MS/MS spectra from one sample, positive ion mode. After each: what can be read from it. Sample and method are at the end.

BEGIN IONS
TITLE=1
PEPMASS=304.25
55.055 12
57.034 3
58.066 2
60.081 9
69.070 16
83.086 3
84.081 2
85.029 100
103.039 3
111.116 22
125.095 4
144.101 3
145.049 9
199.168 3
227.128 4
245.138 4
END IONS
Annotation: By mass alone: 111.116 C8H15+, 85.029 C4H5O2+, 69.070 C5H9+, 60.081 C3H10N+. Possible markers: 85.029 (the acylcarnitine marker). Observed at 271 s.

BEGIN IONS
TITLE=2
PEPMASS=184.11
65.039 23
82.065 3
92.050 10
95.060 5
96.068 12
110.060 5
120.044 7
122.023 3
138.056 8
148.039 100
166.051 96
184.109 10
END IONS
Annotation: By mass alone: 92.050 C6H6N+, 65.039 C5H5+. Observed at 273 s.

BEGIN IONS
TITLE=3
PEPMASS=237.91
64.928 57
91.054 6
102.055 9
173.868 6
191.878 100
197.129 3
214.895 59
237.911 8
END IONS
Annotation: Reads as inorganic or metal-containing ion. Observed at 275 s.

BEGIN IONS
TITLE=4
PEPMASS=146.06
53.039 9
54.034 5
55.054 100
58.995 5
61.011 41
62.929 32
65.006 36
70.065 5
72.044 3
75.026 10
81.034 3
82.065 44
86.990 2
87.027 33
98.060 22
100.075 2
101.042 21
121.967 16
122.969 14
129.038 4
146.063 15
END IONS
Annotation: By mass alone: 82.065 C5H8N+, 54.034 C3H4N+, 53.039 C4H5+. Observed at 276 s.

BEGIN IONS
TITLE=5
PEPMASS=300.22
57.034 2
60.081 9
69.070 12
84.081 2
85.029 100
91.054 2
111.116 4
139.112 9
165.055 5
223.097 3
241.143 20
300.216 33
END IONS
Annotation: By mass alone: 85.029 C4H5O2+, 69.070 C5H9+, 60.081 C3H10N+. Possible markers: 85.029 (the acylcarnitine marker). Observed at 277 s.

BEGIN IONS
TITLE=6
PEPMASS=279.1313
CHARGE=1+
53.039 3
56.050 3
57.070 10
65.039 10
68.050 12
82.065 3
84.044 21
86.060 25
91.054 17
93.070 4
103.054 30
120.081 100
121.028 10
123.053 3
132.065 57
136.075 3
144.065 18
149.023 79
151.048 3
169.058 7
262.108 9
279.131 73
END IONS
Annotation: By mass alone: 132.065 C5H10NO3+, 91.054 C7H7+, 86.060 C4H8NO+, 84.044 C4H6NO+, 68.050 C4H6N+, 65.039 C5H5+, 57.070 C4H9+. Possible markers: 91.054 (benzyl or tropylium), 84.044 (glutamate or glutamine fragment). Observed at 279 s.

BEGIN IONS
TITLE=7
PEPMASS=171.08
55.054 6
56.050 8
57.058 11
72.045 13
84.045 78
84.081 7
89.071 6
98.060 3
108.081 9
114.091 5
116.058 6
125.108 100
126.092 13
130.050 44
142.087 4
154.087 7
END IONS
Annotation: By mass alone: 108.081 C7H10N+, 55.054 C4H7+. Observed at 280 s.

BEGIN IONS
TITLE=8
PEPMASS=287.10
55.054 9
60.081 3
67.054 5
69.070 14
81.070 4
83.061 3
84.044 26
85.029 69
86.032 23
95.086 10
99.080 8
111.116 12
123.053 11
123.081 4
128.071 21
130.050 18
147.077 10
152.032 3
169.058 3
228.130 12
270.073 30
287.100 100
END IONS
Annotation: By mass alone: 147.077 C5H11N2O3+, 130.050 C5H8NO3+, 128.071 C6H10NO2+, 123.081 C8H11O+, 99.080 C6H11O+, 95.086 C7H11+, 85.029 C4H5O2+, 84.044 C4H6NO+, 81.070 C6H9+, 69.070 C5H9+, 67.054 C5H7+, 55.054 C4H7+. Possible markers: 85.029 (the acylcarnitine marker), 84.044 (glutamate or glutamine fragment). Observed at 280 s.

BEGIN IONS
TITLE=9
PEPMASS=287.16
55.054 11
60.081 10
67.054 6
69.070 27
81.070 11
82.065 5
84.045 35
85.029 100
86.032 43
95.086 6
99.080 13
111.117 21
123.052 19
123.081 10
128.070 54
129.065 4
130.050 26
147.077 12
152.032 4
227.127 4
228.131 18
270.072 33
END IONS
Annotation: By mass alone: 147.077 C5H11N2O3+, 130.050 C5H8NO3+, 123.081 C8H11O+, 111.117 C8H15+, 99.080 C6H11O+, 95.086 C7H11+, 85.029 C4H5O2+, 84.045 C4H6NO+, 81.070 C6H9+, 69.070 C5H9+, 67.054 C5H7+, 60.081 C3H10N+, 55.054 C4H7+. Possible markers: 85.029 (the acylcarnitine marker), 84.045 (glutamate or glutamine fragment). Observed at 282 s.

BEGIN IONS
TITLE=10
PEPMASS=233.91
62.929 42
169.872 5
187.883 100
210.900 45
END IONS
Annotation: Reads as inorganic or metal-containing ion. Observed at 283 s.

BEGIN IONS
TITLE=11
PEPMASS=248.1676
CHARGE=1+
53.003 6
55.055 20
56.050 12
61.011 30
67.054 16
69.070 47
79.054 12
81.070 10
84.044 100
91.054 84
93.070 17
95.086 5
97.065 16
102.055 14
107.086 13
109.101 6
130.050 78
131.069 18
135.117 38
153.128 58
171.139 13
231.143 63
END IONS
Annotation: By mass alone: 102.055 C4H8NO2+, 69.070 C5H9+, 56.050 C3H6N+, 55.055 C4H7+. Observed at 284 s.

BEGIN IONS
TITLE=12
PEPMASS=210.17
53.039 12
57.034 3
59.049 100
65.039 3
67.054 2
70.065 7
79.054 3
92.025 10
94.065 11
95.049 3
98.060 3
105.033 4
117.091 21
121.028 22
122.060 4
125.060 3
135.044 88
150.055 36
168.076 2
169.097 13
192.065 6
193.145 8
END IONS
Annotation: Unknown. Observed at 284 s.

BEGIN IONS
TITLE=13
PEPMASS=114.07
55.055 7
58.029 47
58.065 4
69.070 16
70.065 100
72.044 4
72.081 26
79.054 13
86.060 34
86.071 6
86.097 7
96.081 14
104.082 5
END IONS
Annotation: Unknown. Observed at 285 s.

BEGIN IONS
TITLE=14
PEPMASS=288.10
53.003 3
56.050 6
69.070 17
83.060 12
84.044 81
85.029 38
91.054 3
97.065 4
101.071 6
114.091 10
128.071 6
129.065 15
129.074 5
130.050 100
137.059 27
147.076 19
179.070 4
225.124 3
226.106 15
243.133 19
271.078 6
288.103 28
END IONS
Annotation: By mass alone: 147.076 C5H11N2O3+, 130.050 C5H8NO3+, 129.065 C5H9N2O2+, 114.091 C6H12NO+, 101.071 C4H9N2O+, 85.029 C4H5O2+, 84.044 C4H6NO+, 83.060 C4H7N2+, 69.070 C5H9+, 56.050 C3H6N+. Possible markers: 84.044 (glutamate or glutamine fragment). Observed at 285 s.

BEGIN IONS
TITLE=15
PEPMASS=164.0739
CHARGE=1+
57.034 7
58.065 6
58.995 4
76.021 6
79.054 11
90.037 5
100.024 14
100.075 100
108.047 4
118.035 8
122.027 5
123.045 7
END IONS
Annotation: By mass alone: 100.075 C5H10NO+, 58.065 C3H8N+, 57.034 C3H5O+. Observed at 285 s.

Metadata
Source: Homo sapiens
Instrument: Q Exactive
Smoking: NonSmoker
Material: urine
Method: pHILIC, Q Exactive, positive mode MS/MS
Clinical group: resistant hypertension patients
Extract: chloroform/methanol/water (1:3:1)
Study: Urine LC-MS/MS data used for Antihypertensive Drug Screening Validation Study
